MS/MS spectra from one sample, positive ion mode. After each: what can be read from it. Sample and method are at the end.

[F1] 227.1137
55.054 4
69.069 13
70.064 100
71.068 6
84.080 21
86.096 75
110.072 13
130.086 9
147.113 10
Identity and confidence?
Best ion formula, uncertain: C9H15N4O3+. Possibly formed in the source. Estimated probability 0.62. Retention time: 259 s.
Annotated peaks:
m/z 130.086 C6H12NO2+ (loss of C3H3N3O)
m/z 110.072 C5H8N3+
m/z 86.096 C5H12N+
m/z 70.064 C4H8N+
m/z 69.069 C5H9+
m/z 55.054 C4H7+

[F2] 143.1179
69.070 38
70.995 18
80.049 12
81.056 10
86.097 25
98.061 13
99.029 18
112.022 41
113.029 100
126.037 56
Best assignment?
Best ion formula, uncertain: C7H15N2O+. A better scan would help confirm this. Much of the strong signal is not assigned to this ion. Retention time: 211 s.

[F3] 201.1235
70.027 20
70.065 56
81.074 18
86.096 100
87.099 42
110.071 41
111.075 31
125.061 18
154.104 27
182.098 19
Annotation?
Best ion formula, uncertain: C9H17N2O3+. Possibly formed in the source. Retention time: 251 s.

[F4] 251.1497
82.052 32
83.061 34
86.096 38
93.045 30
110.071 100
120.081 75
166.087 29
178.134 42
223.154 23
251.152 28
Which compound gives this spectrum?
Likely formula C12H18N4O2 ([M+H]+, ion C12H19N4O2+). Estimated probability 0.86. Retention time: 219 s.
Annotated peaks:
m/z 251.152 precursor
m/z 178.134 C10H16N3+ (loss of C2H3NO2)
m/z 120.081 C8H10N+
m/z 110.071 C5H8N3+
m/z 93.045 C5H5N2+
m/z 86.096 C5H12N+
m/z 83.061 C4H7N2+
Chance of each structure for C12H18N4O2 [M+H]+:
Cyclo(histidyl-leucyl), CC(C)CC1NC(=O)C(Cc2cnc[nH]2)NC1=O: 44%
other: 56%

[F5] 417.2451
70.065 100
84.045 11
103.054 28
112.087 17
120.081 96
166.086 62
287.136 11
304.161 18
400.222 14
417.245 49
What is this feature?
Fragments with one fitting formula: 120.081 C8H10N+, 112.087 C5H10N3+, 84.045 C4H6NO+, 70.065 C4H8N+. Possible markers: 120.081 (phenylalanine immonium), 70.065 (proline immonium). No confident formula. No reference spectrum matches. Retention time: 219 s.

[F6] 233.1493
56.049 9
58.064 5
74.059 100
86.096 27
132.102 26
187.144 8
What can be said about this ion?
Likely formula C10H20N2O4 ([M+H]+, ion C10H21N2O4+). Estimated probability 0.99. Retention time: 212 s.
Annotated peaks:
m/z 187.144 C9H19N2O2+ (loss of CH2O2)
m/z 132.102 C6H14NO2+
m/z 86.096 C5H12N+
m/z 74.059 C3H8NO+
m/z 58.064 C3H8N+
m/z 56.049 C3H6N+
Chance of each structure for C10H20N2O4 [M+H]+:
Threonylleucine, CC(C)CC(NC(=O)C(N)C(C)O)C(=O)O: 30%
Thr-Ile, CCC(C)C(NC(=O)C(N)C(C)O)C(=O)O: 10%
other: 60%

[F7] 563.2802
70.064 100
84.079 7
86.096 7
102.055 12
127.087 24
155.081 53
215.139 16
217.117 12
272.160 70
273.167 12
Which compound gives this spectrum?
Fragments with one fitting formula: 127.087 C6H11N2O+, 102.055 C4H8NO2+, 86.096 C5H12N+. No confident formula. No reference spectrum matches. Retention time: 266 s.

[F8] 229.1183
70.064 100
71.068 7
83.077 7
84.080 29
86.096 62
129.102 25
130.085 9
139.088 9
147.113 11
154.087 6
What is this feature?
Likely formula C10H16N2O4 ([M+H]+, ion C10H17N2O4+). Estimated probability 0.82. Retention time: 238 s.
Annotated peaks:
m/z 154.087 C8H12NO2+ (loss of C2H5NO2)
m/z 147.113 C6H15N2O2+ (loss of C4H2O2)
m/z 129.102 C6H13N2O+
m/z 86.096 C5H12N+
m/z 84.080 C5H10N+

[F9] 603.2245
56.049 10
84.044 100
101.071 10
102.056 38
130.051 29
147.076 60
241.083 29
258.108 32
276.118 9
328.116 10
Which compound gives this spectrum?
Likely formula C23H34N6O13 ([M+H]+, ion C23H35N6O13+). Estimated probability 0.74. Retention time: 263 s.
Annotated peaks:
m/z 258.108 C10H16N3O5+
m/z 241.083 C11H9N6O+
m/z 147.076 C5H11N2O3+
m/z 102.056 C4H8NO2+
m/z 101.071 C4H9N2O+
m/z 84.044 C4H6NO+
m/z 56.049 C3H6N+

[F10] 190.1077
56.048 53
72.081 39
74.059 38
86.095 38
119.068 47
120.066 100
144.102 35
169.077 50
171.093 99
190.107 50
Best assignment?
The ion is C8H16NO4+. Retention time: 227 s.

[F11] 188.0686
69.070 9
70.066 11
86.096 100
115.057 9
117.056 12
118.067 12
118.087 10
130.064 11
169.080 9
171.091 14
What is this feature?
Best ion formula, uncertain: C9H11NNaO2+. A better scan would help confirm this. Much of the strong signal is not assigned to this ion. Retention time: 216 s.

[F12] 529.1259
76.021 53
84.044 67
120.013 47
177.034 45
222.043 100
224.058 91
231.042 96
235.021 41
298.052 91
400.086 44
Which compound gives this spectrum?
Fragments with one fitting formula: 84.044 C4H6NO+. Possible markers: 84.044 (glutamate or glutamine fragment). No confident formula. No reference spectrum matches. Retention time: 231 s.

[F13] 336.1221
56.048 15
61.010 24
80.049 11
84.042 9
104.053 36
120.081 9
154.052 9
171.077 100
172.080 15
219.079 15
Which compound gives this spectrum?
Likely formula C12H21N3O6S ([M+H]+, ion C12H22N3O6S+). Estimated probability 0.83. Retention time: 228 s.
Annotated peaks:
m/z 171.077 C7H11N2O3+
m/z 120.081 C8H10N+
m/z 104.053 C4H10NS+
m/z 80.049 C5H6N+
Chance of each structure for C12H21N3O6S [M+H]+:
Met-Asp-Ala, CSCCC(N)C(=O)NC(CC(=O)O)C(=O)NC(C)C(=O)O: 19%
Ala-Met-Asp, CSCCC(NC(=O)C(C)N)C(=O)NC(CC(=O)O)C(=O)O: 11%
Met-Glu-Gly, CSCCC(N)C(=O)NC(CCC(=O)O)C(=O)NCC(=O)O: 10%
Met-Ala-Asp, CSCCC(N)C(=O)NC(C)C(=O)NC(CC(=O)O)C(=O)O: 4%
other: 56%

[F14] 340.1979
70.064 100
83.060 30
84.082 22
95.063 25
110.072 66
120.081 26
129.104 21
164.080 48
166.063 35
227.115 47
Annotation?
Best ion formula, uncertain: C15H26N5O4+. Estimated probability 0.56. Retention time: 258 s.
Annotated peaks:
m/z 227.115 C9H15N4O3+
m/z 166.063 C9H10O3+•
m/z 120.081 C8H10N+
m/z 110.072 C5H8N3+
m/z 83.060 C4H7N2+
m/z 70.064 C4H8N+
Chance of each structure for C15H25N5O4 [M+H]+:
CC(C)CC(N)C(=O)NC(Cc1cnc[nH]1)C(=O)NC(C)C(=O)O: 8%
CCC(C)C(N)C(=O)NC(Cc1cnc[nH]1)C(=O)NC(C)C(=O)O: 7%
CCC(C)C(NC(=O)C(N)Cc1cnc[nH]1)C(=O)NC(C)C(=O)O: 6%
CC(C)CC(NC(=O)C(N)Cc1cnc[nH]1)C(=O)NC(C)C(=O)O: 4%
other: 75%

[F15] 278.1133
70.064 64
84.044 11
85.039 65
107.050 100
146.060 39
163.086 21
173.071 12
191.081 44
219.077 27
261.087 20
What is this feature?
Likely formula C13H15N3O4 ([M+H]+, ion C13H16N3O4+). Estimated probability 0.82. Retention time: 266 s.
Annotated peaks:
m/z 261.087 C13H13N2O4+ (loss of NH3)
m/z 219.077 C11H11N2O3+ (loss of C2H5NO)
m/z 191.081 C10H11N2O2+ (loss of C3H5NO2)
m/z 173.071 C10H9N2O+
m/z 163.086 C9H11N2O+
m/z 146.060 C9H8NO+
m/z 107.050 C7H7O+
m/z 85.039 C3H5N2O+
m/z 84.044 C4H6NO+
m/z 70.064 C4H8N+
Chance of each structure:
NC(=O)CC1NC(=O)C(Cc2ccc(O)cc2)NC1=O as [M+H]+ (in silico): 15%
CC(=O)N1CC(=O)NC(=Cc2ccc(O)cc2)C1=O as [M+NH4]+: 6%
other: 79%

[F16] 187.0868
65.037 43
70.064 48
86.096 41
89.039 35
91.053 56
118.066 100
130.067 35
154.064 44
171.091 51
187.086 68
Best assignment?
Likely formula C11H10N2O ([M+H]+, ion C11H11N2O+). Retention time: 280 s.

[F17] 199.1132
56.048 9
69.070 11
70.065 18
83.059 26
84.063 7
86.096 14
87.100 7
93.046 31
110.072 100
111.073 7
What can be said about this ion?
No confident formula. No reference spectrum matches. Retention time: 261 s.

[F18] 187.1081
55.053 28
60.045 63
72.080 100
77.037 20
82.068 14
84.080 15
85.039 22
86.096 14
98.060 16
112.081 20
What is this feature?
Likely formula C8H14N2O3 ([M+H]+, ion C8H15N2O3+). Estimated probability 0.84. Retention time: 227 s.
Annotated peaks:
m/z 98.060 C5H8NO+ (loss of C3H7NO2)
m/z 86.096 C5H12N+
m/z 85.039 C3H5N2O+
m/z 84.080 C5H10N+
m/z 72.080 C4H10N+
m/z 60.045 C2H6NO+
Chance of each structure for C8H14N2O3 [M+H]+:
3-(hydroxymethyl)-6-propan-2-ylpiperazine-2,5-dione, CC(C)C1NC(=O)C(CO)NC1=O: 38%
other: 62%

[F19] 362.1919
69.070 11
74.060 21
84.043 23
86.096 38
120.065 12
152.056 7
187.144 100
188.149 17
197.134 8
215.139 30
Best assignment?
[M+H]+ of C15H27N3O7; a weak lead is Thr-Ile-Glu, CCC(C)C(NC(=O)C(N)C(C)O)C(=O)NC(CCC(=O)O)C(=O)O or something close to it. Estimated probability 0.52. Retention time: 268 s.
Annotated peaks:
m/z 215.139 C10H19N2O3+
m/z 187.144 C9H19N2O2+
m/z 152.056 C4H10NO5+
m/z 120.065 C4H10NO3+
m/z 86.096 C5H12N+
m/z 74.060 C3H8NO+
m/z 69.070 C5H9+
Chance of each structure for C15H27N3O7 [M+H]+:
Thr-Ile-Glu, CCC(C)C(NC(=O)C(N)C(C)O)C(=O)NC(CCC(=O)O)C(=O)O: 41%
other: 59%

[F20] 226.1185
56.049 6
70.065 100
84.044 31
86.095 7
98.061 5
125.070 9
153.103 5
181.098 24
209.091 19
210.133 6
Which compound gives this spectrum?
Best ion formula, uncertain: C10H16N3O3+. A better scan would help confirm this. Estimated probability 0.78. Retention time: 213 s.
Annotated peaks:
m/z 181.098 C9H13N2O2+ (loss of CH3NO)
m/z 153.103 C8H13N2O+ (loss of C2H3NO2)
m/z 125.070 C6H9N2O+
m/z 98.061 C5H8NO+
m/z 84.044 C4H6NO+
m/z 70.065 C4H8N+
m/z 56.049 C3H6N+

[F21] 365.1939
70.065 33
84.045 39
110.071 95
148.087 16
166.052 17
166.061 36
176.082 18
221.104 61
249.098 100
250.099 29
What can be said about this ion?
Best ion formula, uncertain: C16H25N6O4+. A better scan would help confirm this. Estimated probability 0.75. Retention time: 268 s.
Annotated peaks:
m/z 249.098 C11H13N4O3+
m/z 221.104 C10H13N4O2+
m/z 176.082 C9H10N3O+
m/z 166.061 C7H8N3O2+
m/z 148.087 C8H10N3+
m/z 110.071 C5H8N3+
m/z 84.045 C4H6NO+
m/z 70.065 C4H8N+
Chance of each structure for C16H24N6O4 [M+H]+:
CC(C)C(NC(=O)C(Cc1cnc[nH]1)NC(=O)C1CCC(=O)N1)C(N)=O: 19%
other: 81%

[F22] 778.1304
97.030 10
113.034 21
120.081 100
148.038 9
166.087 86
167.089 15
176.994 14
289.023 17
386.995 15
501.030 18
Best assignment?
Fragments with one fitting formula: 166.087 C9H12NO2+, 120.081 C8H10N+, 113.034 C4H5N2O2+. Possible markers: 120.081 (phenylalanine immonium). No confident formula. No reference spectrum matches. Retention time: 218 s.

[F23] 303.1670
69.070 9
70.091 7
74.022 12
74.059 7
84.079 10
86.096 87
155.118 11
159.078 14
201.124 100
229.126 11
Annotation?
Fragments with one fitting formula: 155.118 C8H15N2O+, 86.096 C5H12N+, 69.070 C5H9+. Possible markers: 86.096 (leucine or isoleucine immonium). No confident formula. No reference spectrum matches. Retention time: 218 s.

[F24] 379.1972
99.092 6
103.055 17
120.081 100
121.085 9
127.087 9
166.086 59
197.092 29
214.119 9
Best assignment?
[M+H]+ of C18H26N4O5; a weak lead is Asn-Val-Phe, CC(C)C(NC(=O)C(N)CC(N)=O)C(=O)NC(Cc1ccccc1)C(=O)O or something close to it. Estimated probability 0.51. Retention time: 222 s.
Annotated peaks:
m/z 214.119 C9H16N3O3+
m/z 197.092 C9H13N2O3+
m/z 166.086 C9H12NO2+
m/z 127.087 C6H11N2O+
m/z 120.081 C8H10N+
m/z 103.055 C8H7+
m/z 99.092 C5H11N2+
Chance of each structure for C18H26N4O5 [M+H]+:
Asn-Val-Phe, CC(C)C(NC(=O)C(N)CC(N)=O)C(=O)NC(Cc1ccccc1)C(=O)O: 32%
other: 68%

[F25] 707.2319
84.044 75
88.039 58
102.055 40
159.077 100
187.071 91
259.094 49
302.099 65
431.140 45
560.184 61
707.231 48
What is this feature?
Fragments with one fitting formula: 159.077 C6H11N2O3+, 102.055 C4H8NO2+, 88.039 C3H6NO2+, 84.044 C4H6NO+. Possible markers: 84.044 (glutamate or glutamine fragment). No confident formula. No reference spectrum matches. Retention time: 222 s.

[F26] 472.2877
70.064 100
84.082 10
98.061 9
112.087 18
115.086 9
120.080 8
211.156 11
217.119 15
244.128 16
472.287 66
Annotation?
Likely formula C20H37N7O6 ([M+H]+, ion C20H38N7O6+). A better scan would help confirm this. Estimated probability 0.93. Retention time: 214 s.
Annotated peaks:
m/z 472.287 precursor
m/z 244.128 C8H16N6O3+•
m/z 120.080 C8H10N+
m/z 115.086 C5H11N2O+
m/z 112.087 C5H10N3+
m/z 98.061 C5H8NO+
m/z 70.064 C4H8N+
Chance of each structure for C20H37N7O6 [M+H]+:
CC(C)C(NC(=O)C(N)CCCNC(=N)N)C(=O)N1CCCC1C(=O)NC(C(=O)O)C(C)O (in silico): 14%
other: 86%

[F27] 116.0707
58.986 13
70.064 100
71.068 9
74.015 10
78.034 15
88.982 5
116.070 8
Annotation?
Tentatively Proline, O=C(O)C1CCCN1 (C5H9NO2, [M+H]+). Estimated probability 0.53. Retention time: 231 s.
Annotated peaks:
m/z 116.070 precursor
m/z 70.064 C4H8N+ (loss of CH2O2)
Chance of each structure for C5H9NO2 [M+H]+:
Proline, O=C(O)C1CCCN1: 53%
Allylglycine, C=CCC(N)C(=O)O: 4%
other: 43%

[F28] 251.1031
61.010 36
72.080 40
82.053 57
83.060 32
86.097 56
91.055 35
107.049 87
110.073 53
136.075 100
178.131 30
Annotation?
Best ion formula, uncertain: C12H15N2O4+. A better scan would help confirm this. Retention time: 267 s.

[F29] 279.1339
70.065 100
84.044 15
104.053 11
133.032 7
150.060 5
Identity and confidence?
[M+H]+ of C14H18N2O4; a weak lead is prolyltyrosine, O=C(O)C(Cc1ccc(O)cc1)NC(=O)C1CCCN1 or something close to it. Estimated probability 0.65. Retention time: 220 s.
Annotated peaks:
m/z 84.044 C4H6NO+
m/z 70.065 C4H8N+
Chance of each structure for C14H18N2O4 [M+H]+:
prolyltyrosine, O=C(O)C(Cc1ccc(O)cc1)NC(=O)C1CCCN1: 65%
other: 35%

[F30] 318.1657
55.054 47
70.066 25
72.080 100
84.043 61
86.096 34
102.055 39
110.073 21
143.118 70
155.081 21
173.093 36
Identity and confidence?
Likely formula C13H23N3O6 ([M+H]+, ion C13H24N3O6+). Estimated probability 0.74. Retention time: 215 s.
Annotated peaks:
m/z 155.081 C7H11N2O2+
m/z 143.118 C7H15N2O+
m/z 102.055 C4H8NO2+
m/z 86.096 C5H12N+
m/z 70.066 C4H8N+
m/z 55.054 C4H7+
Chance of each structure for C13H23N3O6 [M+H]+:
Val-Ala-Glu, CC(NC(=O)C(N)C(C)C)C(=O)NC(CCC(=O)O)C(=O)O: 10%
Ala-Val-Glu, CC(N)C(=O)NC(C(=O)NC(CCC(=O)O)C(=O)O)C(C)C: 9%
Ala-Glu-Val, CC(N)C(=O)NC(CCC(=O)O)C(=O)NC(C(=O)O)C(C)C: 7%
Gly-Leu-Glu, CC(C)CC(NC(=O)CN)C(=O)NC(CCC(=O)O)C(=O)O: 6%
Val-Glu-Ala, CC(NC(=O)C(CCC(=O)O)NC(=O)C(N)C(C)C)C(=O)O: 6%
other: 62%

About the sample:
Organism or sample type: Pseudomonas aeruginosa
Acquired on: timsTOF Pro
Study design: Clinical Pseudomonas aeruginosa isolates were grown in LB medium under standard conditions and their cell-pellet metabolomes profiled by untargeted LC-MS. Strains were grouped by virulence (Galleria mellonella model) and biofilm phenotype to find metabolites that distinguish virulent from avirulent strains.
Medium: LB medium
Extract: methanol
Method: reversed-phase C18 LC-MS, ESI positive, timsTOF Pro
Strain: isolate ESP046
Material: bacterial cell pellet
Time: grown to OD600 about 2
Dataset: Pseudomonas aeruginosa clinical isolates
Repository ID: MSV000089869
